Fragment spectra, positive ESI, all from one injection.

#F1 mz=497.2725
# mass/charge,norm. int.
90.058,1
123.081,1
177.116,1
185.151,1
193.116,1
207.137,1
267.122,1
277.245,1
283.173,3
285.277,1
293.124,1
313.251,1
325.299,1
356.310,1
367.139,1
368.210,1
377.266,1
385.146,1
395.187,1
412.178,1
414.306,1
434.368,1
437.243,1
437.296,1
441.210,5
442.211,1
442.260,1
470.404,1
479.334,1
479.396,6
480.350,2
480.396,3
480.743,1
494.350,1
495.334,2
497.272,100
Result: Ion formula C24H42NaO9+; adduct and structure open. This ion alone may not settle the call. Observed at 5.0 min.

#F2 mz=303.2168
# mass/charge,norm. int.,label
89.019,81,
90.022,5,
107.031,1,
117.014,2,
145.083,100,C7H13O3+
146.088,9,
163.092,1,
191.090,1,
201.147,16,C11H21O3+
202.150,2,
219.156,3,
247.151,1,
Result: Ion C16H31O5+, likely [M+H]+ of C16H30O5; structure open. Class: Fatty Acyls. This scan alone may not settle the call. Observed at 4.9 min.
Chance of each structure for C16H30O5 [M+H]+: dibutyl 2-butoxybutanedioate, CCCCOC(=O)CC(OCCCC)C(=O)OCCCC (0.45) | bis(2-methylpropyl) 2-(2-methylpropoxy)butanedioate, CC(C)COC(=O)CC(OCC(C)C)C(=O)OCC(C)C (0.13) | none of these (0.42)

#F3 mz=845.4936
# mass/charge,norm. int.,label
134.977,1,
152.993,2,
162.977,2,
180.988,43,C4H6O6P+
181.994,2,
199.002,8,
237.052,19,
255.062,1,
293.113,13,
294.112,2,
299.062,1,
311.089,1,
311.127,7,
312.128,2,
349.179,18,
350.184,2,
355.289,1,
367.188,20,
368.190,2,
369.191,2,
419.279,1,
423.175,2,
423.250,100,
424.255,19,
425.247,2,
443.331,1,
445.233,10,
446.234,2,
515.141,1,
841.573,6,
842.568,2,
843.503,4,
843.574,2,
Result: Ion formula probably C40H79O14P2+. Observed at 4.9 min.

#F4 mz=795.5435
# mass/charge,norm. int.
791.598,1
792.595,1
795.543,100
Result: Ion formula probably C39H80NaO14+. This ion alone may not settle the call. Observed at 4.8 min.

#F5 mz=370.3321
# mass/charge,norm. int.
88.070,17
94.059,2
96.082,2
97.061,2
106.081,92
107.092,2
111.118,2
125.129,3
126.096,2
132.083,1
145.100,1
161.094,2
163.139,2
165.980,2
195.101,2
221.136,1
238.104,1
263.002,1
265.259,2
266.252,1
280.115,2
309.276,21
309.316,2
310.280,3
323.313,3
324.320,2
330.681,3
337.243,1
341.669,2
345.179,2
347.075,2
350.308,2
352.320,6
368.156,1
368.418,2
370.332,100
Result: Ion formula C22H44NO3+; adduct and structure open. This scan alone may not settle the call. Observed at 5.0 min.

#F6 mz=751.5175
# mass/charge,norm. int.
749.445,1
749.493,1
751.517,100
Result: Ion formula C37H76NaO13+; adduct and structure open. This ion alone may not settle the call. Observed at 4.8 min.

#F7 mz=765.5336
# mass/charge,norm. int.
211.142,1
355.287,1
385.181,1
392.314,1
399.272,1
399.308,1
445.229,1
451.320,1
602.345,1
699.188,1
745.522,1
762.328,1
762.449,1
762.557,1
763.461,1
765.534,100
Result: Ion formula probably C42H79NaO8P+. This ion alone may not settle the call. Observed at 5.0 min.

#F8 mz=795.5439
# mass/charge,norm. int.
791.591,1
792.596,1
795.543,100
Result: Ion formula probably C39H80NaO14+. This ion alone may not settle the call. Observed at 4.8 min.

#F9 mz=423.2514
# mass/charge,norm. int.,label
89.055,2,
133.083,2,
134.981,4,
152.992,8,C3H6O5P+
162.977,10,C4H4O5P+
180.988,100,C4H6O6P+
181.991,4,
198.999,17,C4H8O7P+
237.051,37,C8H14O6P+
238.055,3,
239.148,3,
255.062,6,C8H16O7P+
293.115,19,C12H22O6P+
294.119,2,
311.126,20,C12H24O7P+
312.130,2,
349.178,9,C16H30O6P+ (loss of C4H10O)
350.180,1,
367.188,20,C16H32O7P+ (loss of C4H8)
368.192,3,
421.353,3,
423.251,20,C20H40O7P+ precursor
Result: Likely dibutyl 2-dibutoxyphosphorylbutanedioate, CCCCOC(=O)CC(C(=O)OCCCC)P(=O)(OCCCC)OCCCC (C20H39O7P, [M+H]+). Observed at 4.9 min.
Chance of each structure for C20H39O7P [M+H]+: dibutyl 2-dibutoxyphosphorylbutanedioate, CCCCOC(=O)CC(C(=O)OCCCC)P(=O)(OCCCC)OCCCC (0.76) | none of these (0.24)

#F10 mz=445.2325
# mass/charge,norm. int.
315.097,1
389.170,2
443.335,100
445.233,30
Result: Ion formula probably C20H39NaO7P+. This ion alone may not settle the call. Much of the strong signal is not assigned to this ion. Observed at 5.0 min.

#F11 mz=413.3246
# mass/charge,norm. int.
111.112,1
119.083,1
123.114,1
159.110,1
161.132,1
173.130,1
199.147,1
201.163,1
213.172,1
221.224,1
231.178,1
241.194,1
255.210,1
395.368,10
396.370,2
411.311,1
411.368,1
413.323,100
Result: Ion formula probably C22H46NaO5+. This ion alone may not settle the call. Observed at 5.0 min.

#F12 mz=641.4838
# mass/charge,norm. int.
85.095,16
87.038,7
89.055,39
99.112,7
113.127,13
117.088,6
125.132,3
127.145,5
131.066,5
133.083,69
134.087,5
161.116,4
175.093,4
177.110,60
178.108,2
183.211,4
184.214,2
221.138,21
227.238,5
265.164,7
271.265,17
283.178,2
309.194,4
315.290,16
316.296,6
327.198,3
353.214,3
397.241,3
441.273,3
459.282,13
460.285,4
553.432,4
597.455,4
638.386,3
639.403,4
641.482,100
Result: Ion formula probably C33H69O11+. This scan alone may not settle the call. Observed at 4.8 min.

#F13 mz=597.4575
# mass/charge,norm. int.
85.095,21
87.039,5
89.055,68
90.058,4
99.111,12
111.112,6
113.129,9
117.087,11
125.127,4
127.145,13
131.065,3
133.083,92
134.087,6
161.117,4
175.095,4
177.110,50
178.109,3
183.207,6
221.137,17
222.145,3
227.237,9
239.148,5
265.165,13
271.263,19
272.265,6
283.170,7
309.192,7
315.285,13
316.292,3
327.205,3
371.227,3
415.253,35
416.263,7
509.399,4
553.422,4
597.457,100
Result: Ion C31H65O10+, likely [M+H]+ of C31H64O10; structure open. Observed at 4.9 min.

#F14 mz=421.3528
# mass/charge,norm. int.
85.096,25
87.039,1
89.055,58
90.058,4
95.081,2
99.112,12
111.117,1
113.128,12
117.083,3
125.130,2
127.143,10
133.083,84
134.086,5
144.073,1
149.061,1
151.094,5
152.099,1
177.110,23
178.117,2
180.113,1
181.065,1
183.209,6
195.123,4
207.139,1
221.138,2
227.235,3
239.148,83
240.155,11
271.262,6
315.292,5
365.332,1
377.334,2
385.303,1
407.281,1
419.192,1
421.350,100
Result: Ion formula C23H49O6+; adduct and structure open. This scan alone may not settle the call. Observed at 4.9 min.

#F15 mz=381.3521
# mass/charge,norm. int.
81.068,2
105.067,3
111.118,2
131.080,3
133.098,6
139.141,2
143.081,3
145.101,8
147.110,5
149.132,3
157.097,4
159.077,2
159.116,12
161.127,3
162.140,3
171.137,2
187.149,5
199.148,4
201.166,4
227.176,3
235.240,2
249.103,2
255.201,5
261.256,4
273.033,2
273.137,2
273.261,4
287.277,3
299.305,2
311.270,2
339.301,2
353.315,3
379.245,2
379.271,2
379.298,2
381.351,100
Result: Ion formula probably C28H45+. This scan alone may not settle the call. Observed at 5.1 min.

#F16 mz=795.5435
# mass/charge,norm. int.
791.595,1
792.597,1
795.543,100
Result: Ion formula probably C39H80NaO14+. This ion alone may not settle the call. Observed at 4.8 min.

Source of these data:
Sample origin: Homo sapiens
Instrument: maXis
This injection: material: skin; clinical group: healthy
Dataset: DrugMetabolism
Tags: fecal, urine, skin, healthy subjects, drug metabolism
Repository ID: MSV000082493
